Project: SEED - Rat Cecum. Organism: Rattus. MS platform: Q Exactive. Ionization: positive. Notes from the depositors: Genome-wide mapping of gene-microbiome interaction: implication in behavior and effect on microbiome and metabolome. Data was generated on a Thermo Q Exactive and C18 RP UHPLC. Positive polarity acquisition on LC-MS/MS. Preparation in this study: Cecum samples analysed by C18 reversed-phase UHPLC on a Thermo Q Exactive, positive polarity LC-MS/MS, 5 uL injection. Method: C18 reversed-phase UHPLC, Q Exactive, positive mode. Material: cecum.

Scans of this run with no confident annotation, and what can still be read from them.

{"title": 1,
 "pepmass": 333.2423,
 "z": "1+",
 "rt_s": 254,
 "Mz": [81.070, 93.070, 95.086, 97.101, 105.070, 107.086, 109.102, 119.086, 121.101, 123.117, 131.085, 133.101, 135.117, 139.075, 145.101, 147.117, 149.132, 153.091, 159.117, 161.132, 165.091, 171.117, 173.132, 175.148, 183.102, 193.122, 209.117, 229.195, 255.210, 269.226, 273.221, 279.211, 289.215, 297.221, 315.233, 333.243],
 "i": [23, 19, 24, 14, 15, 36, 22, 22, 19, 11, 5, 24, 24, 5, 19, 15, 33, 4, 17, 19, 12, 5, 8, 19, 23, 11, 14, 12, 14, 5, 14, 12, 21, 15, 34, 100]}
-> Tentatively Alfaxalone, CC(=O)C1CCC2C3CCC4CC(O)CCC4(C)C3C(=O)CC12C (C21H32O3, [M+H]+). Likely class: Steroids and steroid derivatives. (p = 0.53).
Peak formulas, by exact mass: 81.070 C6H9+; 93.070 C7H9+; 95.086 C7H11+; 97.101 C7H13+; 105.070 C8H9+; 107.086 C8H11+; 109.102 C8H13+; 119.086 C9H11+; 121.101 C9H13+; 123.117 C9H15+; 131.085 C10H11+; 133.101 C10H13+; 135.117 C10H15+ (C11H18O3 lost); 139.075 C8H11O2+ (C13H22O lost); 145.101 C11H13+ (C10H20O3 lost); 147.117 C11H15+ (C10H18O3 lost); 149.132 C11H17+ (C10H16O3 lost); 153.091 C9H13O2+ (C12H20O lost); 159.117 C12H15+ (C9H18O3 lost); 161.132 C12H17+ (C9H16O3 lost); 165.091 C10H13O2+ (C11H20O lost); 171.117 C13H15+ (C8H18O3 lost); 173.132 C13H17+ (C8H16O3 lost); 175.148 C13H19+ (C8H14O3 lost); 183.102 C10H15O3+ (C11H18 lost); 193.122 C12H17O2+ (C9H16O lost); 209.117 C12H17O3+ (C9H16 lost); 229.195 C17H25+ (C4H8O3 lost); 255.210 C19H27+ (C2H6O3 lost); 269.226 C20H29+ (CH2O2 + H2O lost); 273.221 C19H29O+ (C2H4O2 lost); 279.211 C21H27+ (3 H2O lost); 297.221 C21H29O+ (2 H2O lost); 315.233 C21H31O2+ (H2O lost); 333.243 precursor
Chance of each structure for C21H32O3 [M+H]+: Alfaxalone, CC(=O)C1CCC2C3CCC4CC(O)CCC4(C)C3C(=O)CC12C 0.53; CC12CCC(O)CC1CCC1C2=CCC2(C)C(C(=O)CO)CCC12 0.15; CC(=O)C12OC1CC1C3CCC4CC(O)CCC4(C)C3CCC12C 0.04; CC12CC3OC3CC1CCC1C2CCC2(C)C(C(=O)CO)CCC12 0.03; something else 0.25

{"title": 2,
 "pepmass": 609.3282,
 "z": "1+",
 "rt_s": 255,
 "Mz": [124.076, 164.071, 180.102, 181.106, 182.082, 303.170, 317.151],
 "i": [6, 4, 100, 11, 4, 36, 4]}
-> Tentative composition C33H45N4O7+. (p = 0.87).
Peak formulas, by exact mass: 124.076 C7H10NO+; 180.102 C10H14NO2+; 182.082 C9H12NO3+; 303.170 C17H23N2O3+

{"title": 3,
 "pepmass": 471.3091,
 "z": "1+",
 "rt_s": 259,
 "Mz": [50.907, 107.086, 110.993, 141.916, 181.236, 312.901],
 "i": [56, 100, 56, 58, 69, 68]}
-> Tentative composition C29H43O5+. This scan alone may not settle the call. Much of the strong signal is not assigned to this ion.

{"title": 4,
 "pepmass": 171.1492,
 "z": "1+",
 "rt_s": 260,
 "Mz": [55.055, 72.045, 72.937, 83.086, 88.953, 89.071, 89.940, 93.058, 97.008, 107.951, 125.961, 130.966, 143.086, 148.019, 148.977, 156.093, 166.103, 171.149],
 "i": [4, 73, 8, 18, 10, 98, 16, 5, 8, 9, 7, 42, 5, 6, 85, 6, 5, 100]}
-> Tentatively 3-Cyclohexyl-1,1-dimethylurea, CN(C)C(=O)NC1CCCCC1 (C9H18N2O, [M+H]+). (p = 0.59).
Peak formulas, by exact mass: 55.055 C4H7+ (C5H12N2O lost); 72.045 C3H6NO+ (C6H13N lost); 83.086 C6H11+ (C3H8N2O lost); 89.071 C3H9N2O+ (C6H10 lost); 171.149 precursor
Chance of each structure for C9H18N2O [M+H]+: 3-Cyclohexyl-1,1-dimethylurea, CN(C)C(=O)NC1CCCCC1 0.59; something else 0.41

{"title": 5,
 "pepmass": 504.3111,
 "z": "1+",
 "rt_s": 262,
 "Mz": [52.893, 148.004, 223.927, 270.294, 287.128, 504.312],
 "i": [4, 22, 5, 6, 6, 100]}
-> C27H47NNaO4S+; most likely C27H47NO4S as [M+Na]+. No structure assigned. Another ion of the same compound would help confirm this. (p = 0.89).
Peak formulas, by exact mass: 287.128 C12H24NaO4S+; 504.312 precursor

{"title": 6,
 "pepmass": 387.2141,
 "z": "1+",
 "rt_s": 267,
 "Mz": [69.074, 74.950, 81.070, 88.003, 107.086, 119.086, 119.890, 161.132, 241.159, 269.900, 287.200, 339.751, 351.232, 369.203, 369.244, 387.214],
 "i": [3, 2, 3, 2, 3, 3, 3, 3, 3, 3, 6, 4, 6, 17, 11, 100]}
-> Tentative composition C21H32NaO5+. (p = 0.83).
Peak formulas, by exact mass: 81.070 C6H9+; 107.086 C8H11+; 119.086 C9H11+; 161.132 C12H17+; 241.159 C17H21O+ (C4H11NaO4 lost); 287.200 C19H27O2+ (C2H5NaO3 lost); 369.203 C21H30NaO4+ (H2O lost); 387.214 precursor

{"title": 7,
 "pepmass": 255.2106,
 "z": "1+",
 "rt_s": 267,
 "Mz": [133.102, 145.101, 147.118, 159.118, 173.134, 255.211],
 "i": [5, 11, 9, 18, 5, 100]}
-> The ion is C19H27+. This scan alone may not settle the call. (p = 0.98).
Peak formulas, by exact mass: 133.102 C10H13+ (C9H14 lost); 145.101 C11H13+ (C8H14 lost); 147.118 C11H15+ (C8H12 lost); 159.118 C12H15+ (C7H12 lost); 255.211 precursor
Chance of each structure for C19H30O2 [M+H-2H2O]+: CC12CCC3C(CCC4CC(O)CCC43C)C1=CCC2O 0.06; CC12C=CCC1C1C(O)CC3CC(O)CCC3(C)C1CC2 0.05; something else 0.89

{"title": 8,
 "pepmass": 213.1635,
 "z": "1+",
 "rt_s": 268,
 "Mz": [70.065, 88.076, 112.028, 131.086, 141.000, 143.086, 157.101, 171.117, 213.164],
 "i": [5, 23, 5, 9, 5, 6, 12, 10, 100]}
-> Losses from the precursor: C3H6 to 171.117, C4H8 to 157.101. Low-mass fragments fit 171.117 C13H15+, 157.101 C12H13+, 143.086 C11H11+, 131.086 C10H11+. No formula scored well. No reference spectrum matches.

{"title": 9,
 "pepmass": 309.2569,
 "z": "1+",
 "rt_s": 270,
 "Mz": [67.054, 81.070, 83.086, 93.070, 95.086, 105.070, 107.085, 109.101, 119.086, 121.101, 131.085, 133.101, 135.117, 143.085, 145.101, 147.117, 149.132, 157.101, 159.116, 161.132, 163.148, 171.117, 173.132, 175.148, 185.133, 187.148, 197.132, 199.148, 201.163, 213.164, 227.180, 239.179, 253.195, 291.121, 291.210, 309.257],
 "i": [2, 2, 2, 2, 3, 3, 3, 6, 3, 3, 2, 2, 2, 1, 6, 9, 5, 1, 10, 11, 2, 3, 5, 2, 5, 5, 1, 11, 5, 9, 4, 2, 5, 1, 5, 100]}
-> Tentative composition C23H33+. Another ion of the same compound would help confirm this. (p = 0.90).
Peak formulas, by exact mass: 67.054 C5H7+; 81.070 C6H9+; 83.086 C6H11+; 93.070 C7H9+; 95.086 C7H11+; 105.070 C8H9+; 107.085 C8H11+; 109.101 C8H13+; 119.086 C9H11+ (C14H22 lost); 121.101 C9H13+ (C14H20 lost); 131.085 C10H11+ (C13H22 lost); 133.101 C10H13+ (C13H20 lost); 135.117 C10H15+ (C13H18 lost); 143.085 C11H11+ (C12H22 lost); 145.101 C11H13+ (C12H20 lost); 147.117 C11H15+ (C12H18 lost); 149.132 C11H17+ (C12H16 lost); 157.101 C12H13+ (C11H20 lost); 159.116 C12H15+ (C11H18 lost); 161.132 C12H17+ (C11H16 lost); 163.148 C12H19+ (C11H14 lost); 171.117 C13H15+ (C10H18 lost); 173.132 C13H17+ (C10H16 lost); 175.148 C13H19+ (C10H14 lost); 185.133 C14H17+ (C9H16 lost); 187.148 C14H19+ (C9H14 lost); 197.132 C15H17+ (C8H16 lost); 199.148 C15H19+ (C8H14 lost); 213.164 C16H21+ (C7H12 lost); 227.180 C17H23+ (C6H10 lost); 239.179 C18H23+ (C5H10 lost); 253.195 C19H25+ (C4H8 lost); 309.257 precursor

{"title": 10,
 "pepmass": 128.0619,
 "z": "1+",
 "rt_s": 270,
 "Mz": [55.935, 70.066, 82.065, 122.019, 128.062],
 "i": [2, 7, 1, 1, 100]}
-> Likely inorganic or metal-containing ion. This scan alone may not settle the call. (p = 0.64)

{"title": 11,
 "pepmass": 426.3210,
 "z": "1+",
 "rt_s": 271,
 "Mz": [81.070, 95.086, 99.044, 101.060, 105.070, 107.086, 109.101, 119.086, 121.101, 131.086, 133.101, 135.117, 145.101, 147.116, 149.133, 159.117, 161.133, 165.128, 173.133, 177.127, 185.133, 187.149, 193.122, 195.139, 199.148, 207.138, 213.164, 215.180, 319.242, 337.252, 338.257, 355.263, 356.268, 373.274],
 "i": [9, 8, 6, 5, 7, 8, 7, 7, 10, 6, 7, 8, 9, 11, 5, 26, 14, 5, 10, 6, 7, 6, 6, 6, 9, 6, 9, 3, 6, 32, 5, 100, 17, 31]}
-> Likely Muricholic acid, CC(CCC(=O)O)C1CCC2C3C(O)C(O)C4CC(O)CCC4(C)C3CCC12C (C24H40O5, [M+NH4]+). (p = 0.73).
Peak formulas, by exact mass: 81.070 C6H9+; 95.086 C7H11+; 99.044 C5H7O2+; 101.060 C5H9O2+; 105.070 C8H9+; 107.086 C8H11+; 109.101 C8H13+; 119.086 C9H11+; 121.101 C9H13+; 131.086 C10H11+; 133.101 C10H13+; 135.117 C10H15+; 145.101 C11H13+; 147.116 C11H15+; 149.133 C11H17+; 159.117 C12H15+; 161.133 C12H17+; 165.128 C11H17O+; 173.133 C13H17+; 177.127 C12H17O+; 185.133 C14H17+; 187.149 C14H19+; 193.122 C12H17O2+; 195.139 C12H19O2+; 199.148 C15H19+; 207.138 C13H19O2+; 213.164 C16H21+; 337.252 C24H33O+ (H11NO4 lost); 355.263 C24H35O2+ (H9NO3 lost); 373.274 C24H37O3+ (2 H2O + NH3 lost)
Chance of each structure for C24H40O5 [M+NH4]+: Muricholic acid, CC(CCC(=O)O)C1CCC2C3C(O)C(O)C4CC(O)CCC4(C)C3CCC12C 0.73; CC(CCC(=O)O)C1CCC2C3C(O)CC4CC(O)CCC4(C)C3C(O)CC12C 0.05; something else 0.22

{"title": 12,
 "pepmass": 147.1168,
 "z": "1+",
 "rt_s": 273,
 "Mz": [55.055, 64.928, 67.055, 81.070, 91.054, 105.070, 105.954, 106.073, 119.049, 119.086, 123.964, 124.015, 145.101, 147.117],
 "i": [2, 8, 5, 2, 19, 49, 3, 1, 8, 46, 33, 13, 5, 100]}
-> Tentative composition C11H15+. (p = 0.89).
Peak formulas, by exact mass: 55.055 C4H7+ (C7H8 lost); 67.055 C5H7+ (C6H8 lost); 81.070 C6H9+ (C5H6 lost); 91.054 C7H7+ (C4H8 lost); 105.070 C8H9+ (C3H6 lost); 119.086 C9H11+ (C2H4 lost); 147.117 precursor

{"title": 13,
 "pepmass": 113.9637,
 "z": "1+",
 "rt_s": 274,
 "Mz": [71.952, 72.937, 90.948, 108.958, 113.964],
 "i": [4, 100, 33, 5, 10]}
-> Probably not a sample metabolite as such: iron adduct ion, FeC2H4NO+. (p = 0.97)

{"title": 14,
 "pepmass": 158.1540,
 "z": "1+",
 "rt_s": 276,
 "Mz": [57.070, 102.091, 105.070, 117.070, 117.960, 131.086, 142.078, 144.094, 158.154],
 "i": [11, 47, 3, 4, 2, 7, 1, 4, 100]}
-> C9H20NO+; most likely C9H19NO as [M+H]+. No structure assigned. This scan alone may not settle the call. (p = 0.93).
Peak formulas, by exact mass: 57.070 C4H9+ (C5H11NO lost); 102.091 C5H12NO+ (C4H8 lost); 158.154 precursor

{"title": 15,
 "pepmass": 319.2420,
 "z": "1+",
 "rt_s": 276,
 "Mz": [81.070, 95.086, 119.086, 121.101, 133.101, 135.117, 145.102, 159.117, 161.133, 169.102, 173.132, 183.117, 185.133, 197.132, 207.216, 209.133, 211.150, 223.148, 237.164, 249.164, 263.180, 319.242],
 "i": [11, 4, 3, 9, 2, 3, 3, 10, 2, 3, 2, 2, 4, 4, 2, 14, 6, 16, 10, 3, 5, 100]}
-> Tentative composition C24H31+. This scan alone may not settle the call. (p = 0.74).
Peak formulas, by exact mass: 81.070 C6H9+; 95.086 C7H11+; 119.086 C9H11+; 121.101 C9H13+ (C15H18 lost); 133.101 C10H13+ (C14H18 lost); 135.117 C10H15+ (C14H16 lost); 145.102 C11H13+ (C13H18 lost); 159.117 C12H15+ (C12H16 lost); 161.133 C12H17+ (C12H14 lost); 169.102 C13H13+ (C11H18 lost); 173.132 C13H17+ (C11H14 lost); 183.117 C14H15+ (C10H16 lost); 185.133 C14H17+ (C10H14 lost); 197.132 C15H17+ (C9H14 lost); 209.133 C16H17+ (C8H14 lost); 223.148 C17H19+ (C7H12 lost); 237.164 C18H21+ (C6H10 lost); 249.164 C19H21+ (C5H10 lost); 263.180 C20H23+ (C4H8 lost); 319.242 precursor

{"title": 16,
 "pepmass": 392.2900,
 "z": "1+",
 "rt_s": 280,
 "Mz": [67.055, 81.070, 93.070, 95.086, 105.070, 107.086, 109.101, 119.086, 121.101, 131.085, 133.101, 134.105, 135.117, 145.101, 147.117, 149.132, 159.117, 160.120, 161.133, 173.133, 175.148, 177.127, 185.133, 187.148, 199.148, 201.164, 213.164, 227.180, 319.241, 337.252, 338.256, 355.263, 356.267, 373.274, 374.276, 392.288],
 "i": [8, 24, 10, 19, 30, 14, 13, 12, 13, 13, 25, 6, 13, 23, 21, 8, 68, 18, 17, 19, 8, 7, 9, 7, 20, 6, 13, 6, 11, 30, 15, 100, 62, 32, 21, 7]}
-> Low-mass fragments fit 173.133 C13H17+, 161.133 C12H17+, 159.117 C12H15+, 149.132 C11H17+, 147.117 C11H15+, 145.101 C11H13+, 135.117 C10H15+, 133.101 C10H13+, 131.085 C10H11+, 121.101 C9H13+, 119.086 C9H11+, 109.101 C8H13+, 107.086 C8H11+, 105.070 C8H9+, 95.086 C7H11+, 93.070 C7H9+, 81.070 C6H9+, 67.055 C5H7+. No formula scored well. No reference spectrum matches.
